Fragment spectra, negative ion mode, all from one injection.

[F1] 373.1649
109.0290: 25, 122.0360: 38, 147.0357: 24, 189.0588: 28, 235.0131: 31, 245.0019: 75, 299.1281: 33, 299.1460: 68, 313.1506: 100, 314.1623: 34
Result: The ion is C21H25O6-. A better scan would help confirm this. Much of the strong signal is not assigned to this ion. Eluted at 0.5 min. Energy setting: 20.

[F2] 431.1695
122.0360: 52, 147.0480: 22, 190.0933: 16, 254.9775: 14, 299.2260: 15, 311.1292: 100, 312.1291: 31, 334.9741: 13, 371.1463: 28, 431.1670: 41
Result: Best ion formula, uncertain: C23H27O8-. Confidence 0.55. Eluted at 0.5 min. Energy setting: 20.

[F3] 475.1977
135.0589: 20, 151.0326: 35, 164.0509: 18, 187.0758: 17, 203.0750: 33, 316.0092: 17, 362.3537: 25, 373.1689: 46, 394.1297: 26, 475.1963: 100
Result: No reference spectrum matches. Formula: undetermined. Eluted at 0.5 min. Energy setting: 20.

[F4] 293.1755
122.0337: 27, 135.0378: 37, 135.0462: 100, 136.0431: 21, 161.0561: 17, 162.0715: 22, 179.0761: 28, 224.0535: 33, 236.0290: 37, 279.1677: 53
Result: Best ion formula, uncertain: C17H25O4-. Much of the strong signal is not assigned to this ion. Eluted at 0.5 min. Energy setting: 20.

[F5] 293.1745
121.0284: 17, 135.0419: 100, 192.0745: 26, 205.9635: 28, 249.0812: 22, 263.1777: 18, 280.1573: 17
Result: Best ion formula, uncertain: C17H25O4-. A better scan would help confirm this. Much of the strong signal is not assigned to this ion. Eluted at 0.5 min. Energy setting: 20.

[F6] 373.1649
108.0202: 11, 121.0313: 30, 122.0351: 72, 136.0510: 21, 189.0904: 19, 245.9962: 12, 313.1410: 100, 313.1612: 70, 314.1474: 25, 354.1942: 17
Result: The ion is C21H25O6-. Much of the strong signal is not assigned to this ion. Eluted at 0.5 min. Energy setting: 20.

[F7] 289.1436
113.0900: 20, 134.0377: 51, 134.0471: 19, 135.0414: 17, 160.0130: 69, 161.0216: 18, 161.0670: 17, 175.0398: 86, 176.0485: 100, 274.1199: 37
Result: Likely formula C17H22O4 ([M-H]-, ion C17H21O4-). Confidence 0.80. Eluted at 0.5 min. Energy setting: 20.
Chance of each structure for C17H22O4 [M-H]-: [6]-Dehydrogingerdione, CCCCCC(=O)CC(=O)C=Cc1ccc(O)c(OC)c1 0.39; COc1cc(C=CC(=O)C(C)C(=O)C(C)(C)C)ccc1O 0.06; COc1cc(C=CC(=O)CC(=O)CC(C)(C)C)ccc1O 0.05; 3-hydroxy-1-(4-hydroxy-3-methoxyphenyl)deca-1,3-dien-5-one, CCCCCC(=O)C=C(O)C=Cc1ccc(O)c(OC)c1 0.04; other 0.46

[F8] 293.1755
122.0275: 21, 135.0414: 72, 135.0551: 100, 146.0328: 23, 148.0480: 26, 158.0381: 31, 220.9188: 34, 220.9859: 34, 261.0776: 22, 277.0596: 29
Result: Best ion formula, uncertain: C17H25O4-. A better scan would help confirm this. Much of the strong signal is not assigned to this ion. Eluted at 0.5 min. Energy setting: 20.

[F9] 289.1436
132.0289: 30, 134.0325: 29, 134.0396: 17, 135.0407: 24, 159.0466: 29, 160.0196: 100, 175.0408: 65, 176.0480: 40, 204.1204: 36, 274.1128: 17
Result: Likely formula C17H22O4 ([M-H]-, ion C17H21O4-). Much of the strong signal is not assigned to this ion. Eluted at 0.5 min. Energy setting: 20.

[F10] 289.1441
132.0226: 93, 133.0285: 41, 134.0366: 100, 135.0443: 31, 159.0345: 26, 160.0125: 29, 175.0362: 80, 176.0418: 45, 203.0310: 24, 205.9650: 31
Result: Likely formula C17H22O4 ([M-H]-, ion C17H21O4-). Much of the strong signal is not assigned to this ion. Eluted at 0.5 min. Energy setting: 20.

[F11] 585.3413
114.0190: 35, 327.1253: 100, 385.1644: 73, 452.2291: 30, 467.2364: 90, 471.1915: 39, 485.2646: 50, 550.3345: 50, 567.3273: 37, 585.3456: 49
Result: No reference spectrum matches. Formula: undetermined. Losses from the precursor: H2O to 567.3273. Fragments with one fitting formula: 114.0190 C4H4NO3-. Eluted at 0.5 min. Energy setting: 20.

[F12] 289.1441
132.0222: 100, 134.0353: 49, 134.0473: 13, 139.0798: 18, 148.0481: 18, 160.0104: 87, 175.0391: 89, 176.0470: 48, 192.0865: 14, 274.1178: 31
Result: Best ion formula, uncertain: C17H21O4-. Confidence 0.56. Eluted at 0.5 min. Energy setting: 20.
Chance of each structure for C17H22O4 [M-H]-: [6]-Dehydrogingerdione, CCCCCC(=O)CC(=O)C=Cc1ccc(O)c(OC)c1 0.39; 3-hydroxy-1-(4-hydroxy-3-methoxyphenyl)deca-1,3-dien-5-one, CCCCCC(=O)C=C(O)C=Cc1ccc(O)c(OC)c1 0.03; other 0.58

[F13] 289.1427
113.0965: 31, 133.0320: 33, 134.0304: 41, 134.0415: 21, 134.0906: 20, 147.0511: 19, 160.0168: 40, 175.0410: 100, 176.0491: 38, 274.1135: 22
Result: Best ion formula, uncertain: C17H21O4-. Confidence 0.55. Eluted at 0.5 min. Energy setting: 20.
Chance of each structure for C17H22O4 [M-H]-: [6]-Dehydrogingerdione, CCCCCC(=O)CC(=O)C=Cc1ccc(O)c(OC)c1 0.30; 3-hydroxy-1-(4-hydroxy-3-methoxyphenyl)deca-1,3-dien-5-one, CCCCCC(=O)C=C(O)C=Cc1ccc(O)c(OC)c1 0.08; other 0.62

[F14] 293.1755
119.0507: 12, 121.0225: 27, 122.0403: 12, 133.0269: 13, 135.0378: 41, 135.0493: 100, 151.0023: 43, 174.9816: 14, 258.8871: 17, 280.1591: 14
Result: Best ion formula, uncertain: C17H25O4-. Much of the strong signal is not assigned to this ion. Eluted at 0.5 min. Energy setting: 20.

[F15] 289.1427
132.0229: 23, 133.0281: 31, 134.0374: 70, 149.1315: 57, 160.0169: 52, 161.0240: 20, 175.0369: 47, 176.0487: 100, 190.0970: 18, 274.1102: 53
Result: Likely formula C17H22O4 ([M-H]-, ion C17H21O4-). A better scan would help confirm this. Confidence 0.80. Eluted at 0.5 min. Energy setting: 20.
Chance of each structure for C17H22O4 [M-H]-: [6]-Dehydrogingerdione, CCCCCC(=O)CC(=O)C=Cc1ccc(O)c(OC)c1 0.32; COc1cc(C=CC(=O)CC(=O)CC(C)(C)C)ccc1O 0.07; 3-hydroxy-1-(4-hydroxy-3-methoxyphenyl)deca-1,3-dien-5-one, CCCCCC(=O)C=C(O)C=Cc1ccc(O)c(OC)c1 0.06; 1-Dehydro-[6]-gingerdione, CCCCCC(O)=CC(=O)C=Cc1ccc(O)c(OC)c1 0.04; other 0.51

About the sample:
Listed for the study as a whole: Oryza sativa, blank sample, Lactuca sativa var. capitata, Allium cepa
Acquired on: Waters Xevo G2 Q-Tof
This injection: organism: Zingiber officinale; tissue: rhizome
Study: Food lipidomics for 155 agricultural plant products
